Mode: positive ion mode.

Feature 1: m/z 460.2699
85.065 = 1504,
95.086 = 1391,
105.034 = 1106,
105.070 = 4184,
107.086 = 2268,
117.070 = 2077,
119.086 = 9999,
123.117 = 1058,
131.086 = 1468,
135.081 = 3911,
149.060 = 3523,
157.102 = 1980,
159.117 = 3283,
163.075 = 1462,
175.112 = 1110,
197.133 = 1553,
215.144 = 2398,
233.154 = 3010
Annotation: Ion formula probably C26H38NO6+. Retention time: 10.5 min.
Peak formulas, by exact mass: 233.154 C15H21O2+; 215.144 C15H19O+; 197.133 C15H17+; 175.112 C12H15O+; 163.075 C10H11O2+; 159.117 C12H15+; 157.102 C12H13+; 149.060 C9H9O2+; 135.081 C9H11O+; 131.086 C10H11+; 123.117 C9H15+; 119.086 C9H11+; 117.070 C9H9+; 107.086 C8H11+; 105.070 C8H9+; 105.034 C7H5O+; 95.086 C7H11+; 85.065 C5H9O+

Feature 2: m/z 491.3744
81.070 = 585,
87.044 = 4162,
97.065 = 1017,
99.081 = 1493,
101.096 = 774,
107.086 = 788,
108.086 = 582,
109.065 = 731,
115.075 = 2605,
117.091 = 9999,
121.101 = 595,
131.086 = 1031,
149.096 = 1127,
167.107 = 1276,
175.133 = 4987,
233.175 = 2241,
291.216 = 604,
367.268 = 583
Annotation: Ranked ion formulas (unconfirmed): C30H51O5+ (score 0.78, explains 90%). Under C30H51O5+: fragment formulas: 291.216 C15H31O5+, 233.175 C12H25O4+, 175.133 C9H19O3+, 167.107 C10H15O2+, 149.096 C10H13O+, 131.086 C10H11+, 121.101 C9H13+, 117.091 C6H13O2+, 115.075 C6H11O2+, 109.065 C7H9O+, 107.086 C8H11+, 101.096 C6H13O+, 99.081 C6H11O+, 97.065 C6H9O+, 87.044 C4H7O2+, 81.070 C6H9+. Retention time: 10.8 min.

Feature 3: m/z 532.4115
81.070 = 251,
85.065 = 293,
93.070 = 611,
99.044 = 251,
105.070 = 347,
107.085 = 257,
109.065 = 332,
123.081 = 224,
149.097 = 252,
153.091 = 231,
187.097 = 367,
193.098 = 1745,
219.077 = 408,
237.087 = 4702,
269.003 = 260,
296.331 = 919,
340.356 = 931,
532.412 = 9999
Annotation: Small ions: 149.097 C10H13O+, 109.065 C7H9O+, 107.085 C8H11+, 105.070 C8H9+, 99.044 C5H7O2+, 93.070 C7H9+, 85.065 C5H9O+, 81.070 C6H9+. Retention time: 10.4 min.

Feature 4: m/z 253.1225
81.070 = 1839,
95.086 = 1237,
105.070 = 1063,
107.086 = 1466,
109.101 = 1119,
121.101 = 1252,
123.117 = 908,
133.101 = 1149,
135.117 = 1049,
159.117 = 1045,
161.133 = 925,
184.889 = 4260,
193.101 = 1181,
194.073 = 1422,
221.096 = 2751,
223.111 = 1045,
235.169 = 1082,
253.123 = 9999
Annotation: Ion formula probably C17H17O2+. Retention time: 10.6 min.
Peak formulas, by exact mass: 253.123 C17H17O2+ precursor; 223.111 C16H15O+ loss of CH2O; 221.096 C16H13O+ loss of CH4O; 194.073 C14H10O+•; 193.101 C15H13+ loss of C2H4O2; 133.101 C10H13+ loss of C7H4O2; 121.101 C9H13+ loss of C8H4O2; 107.086 C8H11+ loss of C9H6O2; 105.070 C8H9+ loss of C9H8O2; 95.086 C7H11+ loss of C10H6O2; 81.070 C6H9+ loss of C11H8O2

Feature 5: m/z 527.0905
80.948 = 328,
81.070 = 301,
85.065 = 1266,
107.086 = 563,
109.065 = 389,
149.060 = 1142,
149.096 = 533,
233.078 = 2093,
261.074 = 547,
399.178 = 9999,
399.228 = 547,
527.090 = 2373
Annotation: Small ions: 149.096 C10H13O+, 107.086 C8H11+, 85.065 C5H9O+. Retention time: 10.4 min.

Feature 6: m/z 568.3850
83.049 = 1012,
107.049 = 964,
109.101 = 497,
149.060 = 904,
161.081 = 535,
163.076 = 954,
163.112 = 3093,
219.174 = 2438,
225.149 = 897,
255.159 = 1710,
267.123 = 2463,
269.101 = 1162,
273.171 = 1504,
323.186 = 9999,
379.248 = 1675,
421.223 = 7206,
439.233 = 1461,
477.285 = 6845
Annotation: Likely formula C31H50O8 ([M+NH4]+, ion C31H54NO8+). Retention time: 10.5 min.
Peak formulas, by exact mass: 439.233 C23H35O8+ loss of C8H19N; 379.248 C22H35O5+ loss of C9H19NO3; 323.186 C18H27O5+; 273.171 C14H25O5+; 267.123 C14H19O5+; 255.159 C14H23O4+; 225.149 C13H21O3+; 219.174 C15H23O+; 163.112 C11H15O+; 163.076 C10H11O2+; 161.081 C7H13O4+; 149.060 C9H9O2+; 109.101 C8H13+; 107.049 C7H7O+; 83.049 C5H7O+

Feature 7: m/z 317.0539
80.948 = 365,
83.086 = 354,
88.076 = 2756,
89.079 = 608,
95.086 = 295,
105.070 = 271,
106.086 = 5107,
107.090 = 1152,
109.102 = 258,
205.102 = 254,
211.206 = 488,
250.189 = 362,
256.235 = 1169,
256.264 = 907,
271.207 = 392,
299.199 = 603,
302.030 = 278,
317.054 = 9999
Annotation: Small ions: 109.102 C8H13+, 106.086 C4H12NO2+, 105.070 C8H9+, 95.086 C7H11+, 88.076 C4H10NO+, 83.086 C6H11+. Ranked ion formulas (unconfirmed): C12H14ClN2O6+ (score 0.15, explains 48%). Retention time: 10.4 min.

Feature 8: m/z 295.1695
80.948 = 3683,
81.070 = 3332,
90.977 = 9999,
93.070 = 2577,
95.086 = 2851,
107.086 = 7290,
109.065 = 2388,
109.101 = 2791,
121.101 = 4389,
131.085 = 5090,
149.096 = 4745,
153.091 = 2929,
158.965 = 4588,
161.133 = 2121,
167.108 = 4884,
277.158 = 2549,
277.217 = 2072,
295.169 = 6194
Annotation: Losses from the precursor: H2O to 277.158. Small ions: 161.133 C12H17+, 149.096 C10H13O+, 131.085 C10H11+, 121.101 C9H13+, 109.101 C8H13+, 109.065 C7H9O+, 107.086 C8H11+, 95.086 C7H11+, 93.070 C7H9+, 81.070 C6H9+. Retention time: 10.6 min.

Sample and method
Source given for the study: environmental samples
MS platform: Q Exactive
Study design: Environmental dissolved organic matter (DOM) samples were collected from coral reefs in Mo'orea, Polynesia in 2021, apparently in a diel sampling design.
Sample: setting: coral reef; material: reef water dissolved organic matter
Data set: Moorea2021 Diel PearlJam Recharge
